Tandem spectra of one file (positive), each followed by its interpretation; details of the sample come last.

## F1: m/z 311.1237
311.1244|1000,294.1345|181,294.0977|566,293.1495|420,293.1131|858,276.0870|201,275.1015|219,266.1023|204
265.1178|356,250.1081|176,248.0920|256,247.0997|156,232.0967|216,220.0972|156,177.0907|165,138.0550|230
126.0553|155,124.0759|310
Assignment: Ion C14H19N2O6+, likely [M+H]+ of C14H18N2O6; structure open. Observed at 2.6 min.
Peak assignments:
124.0759: C7H10NO+ (C7H9NO5 lost)
126.0553: C6H8NO2+ (C8H11NO4 lost)
138.0550: C7H8NO2+ (C7H11NO4 lost)
177.0907: C11H13O2+ (C3H6N2O4 lost)
220.0972: C12H14NO3+ (C2H5NO3 lost)
232.0967: C13H14NO3+ (CH5NO3 lost)
248.0920: C13H14NO4+ (CH5NO2 lost)
250.1081: C13H16NO4+ (CH3NO2 lost)
266.1023: C13H16NO5+ (CH3NO lost)
276.0870: C14H14NO5+ (H2O + NH3 lost)
294.0977: C14H16NO6+ (NH3 lost)
311.1244: C14H19N2O6+ precursor

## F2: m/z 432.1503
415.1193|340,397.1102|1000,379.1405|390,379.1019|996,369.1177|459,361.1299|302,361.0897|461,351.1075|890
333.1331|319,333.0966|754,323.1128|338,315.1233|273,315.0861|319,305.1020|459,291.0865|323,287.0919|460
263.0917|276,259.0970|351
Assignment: Ion C18H26NO11+, likely [M+NH4]+ of C18H22O11; structure open. Observed at 2.6 min.

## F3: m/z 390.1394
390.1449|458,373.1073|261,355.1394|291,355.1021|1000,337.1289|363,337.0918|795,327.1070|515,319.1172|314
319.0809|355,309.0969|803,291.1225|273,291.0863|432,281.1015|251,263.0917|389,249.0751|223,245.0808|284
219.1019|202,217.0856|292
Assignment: Ion C16H24NO10+, likely [M+NH4]+ of C16H20O10; structure open. Observed at 2.6 min.

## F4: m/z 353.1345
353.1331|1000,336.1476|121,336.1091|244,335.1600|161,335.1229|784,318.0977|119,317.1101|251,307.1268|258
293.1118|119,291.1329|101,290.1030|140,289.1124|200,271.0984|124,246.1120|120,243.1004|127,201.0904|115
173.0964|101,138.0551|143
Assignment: Neutral losses: NH3 to 336.1091, H2O + NH3 to 318.0977. By mass alone: 138.0551 C7H8NO2+. No formula scored well. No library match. Observed at 2.7 min.

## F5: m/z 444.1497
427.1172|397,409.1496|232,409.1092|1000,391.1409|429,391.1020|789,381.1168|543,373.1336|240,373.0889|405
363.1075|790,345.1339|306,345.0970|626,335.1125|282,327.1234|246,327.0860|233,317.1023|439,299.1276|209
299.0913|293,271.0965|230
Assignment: Ion C19H26NO11+, likely [M+NH4]+ of C19H22O11; structure open. Observed at 2.7 min.

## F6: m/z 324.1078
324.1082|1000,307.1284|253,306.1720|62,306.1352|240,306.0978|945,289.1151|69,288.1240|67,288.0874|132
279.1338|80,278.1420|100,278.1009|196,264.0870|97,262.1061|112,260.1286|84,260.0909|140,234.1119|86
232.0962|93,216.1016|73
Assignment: Tentative composition C15H18NO7+. A better scan would help confirm this. Observed at 2.8 min.
Peak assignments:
260.0909: C11H16O7+•
264.0870: C13H14NO5+ (C2H4O2 lost)
288.0874: C15H14NO5+ (2 H2O lost)
306.0978: C15H16NO6+ (H2O lost)
324.1082: C15H18NO7+ precursor

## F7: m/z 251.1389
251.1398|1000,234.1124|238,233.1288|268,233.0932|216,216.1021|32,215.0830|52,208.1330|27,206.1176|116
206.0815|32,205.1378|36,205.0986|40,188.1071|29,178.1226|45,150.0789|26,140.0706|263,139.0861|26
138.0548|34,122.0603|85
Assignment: Ion C13H19N2O3+, likely [M+H]+ of C13H18N2O3; structure open. Observed at 2.8 min.
Peak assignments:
122.0603: C7H8NO+ (C6H11NO2 lost)
138.0548: C7H8NO2+ (C6H11NO lost)
139.0861: C7H11N2O+ (C6H8O2 lost)
140.0706: C7H10NO2+ (C6H9NO lost)
178.1226: C11H16NO+ (C2H3NO2 lost)
188.1071: C12H14NO+ (CH5NO2 lost)
205.0986: C11H13N2O2+ (C2H6O lost)
206.0815: C11H12NO3+ (C2H7N lost)
206.1176: C12H16NO2+ (CH3NO lost)
208.1330: C12H18NO2+ (HNCO lost)
216.1021: C13H14NO2+ (H2O + NH3 lost)
233.1288: C13H17N2O2+ (H2O lost)
234.1124: C13H16NO3+ (NH3 lost)
251.1398: C13H19N2O3+ precursor
Candidates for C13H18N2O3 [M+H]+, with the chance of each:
Cladosin C (major tautomer), CC(C)=C1NC(=O)C(C(=N)C=CCC(C)O)=C1O: 0.14
something else: 0.86

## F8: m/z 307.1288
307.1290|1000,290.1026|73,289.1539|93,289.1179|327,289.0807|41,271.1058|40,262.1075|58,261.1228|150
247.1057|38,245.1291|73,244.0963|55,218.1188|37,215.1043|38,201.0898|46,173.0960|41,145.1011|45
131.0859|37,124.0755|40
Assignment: Ion formula C15H19N2O5+; adduct and structure open. A better scan would help confirm this. Observed at 2.8 min.

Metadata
Source given for the study: environmental samples
Acquired on: Q Exactive
Preparation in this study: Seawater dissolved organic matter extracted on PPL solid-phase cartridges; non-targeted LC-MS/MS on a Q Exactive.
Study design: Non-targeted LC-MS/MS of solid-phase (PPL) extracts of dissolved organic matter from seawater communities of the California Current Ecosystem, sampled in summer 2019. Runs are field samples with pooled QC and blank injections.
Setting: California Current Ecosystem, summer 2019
Extract: PPL solid-phase extraction
Material: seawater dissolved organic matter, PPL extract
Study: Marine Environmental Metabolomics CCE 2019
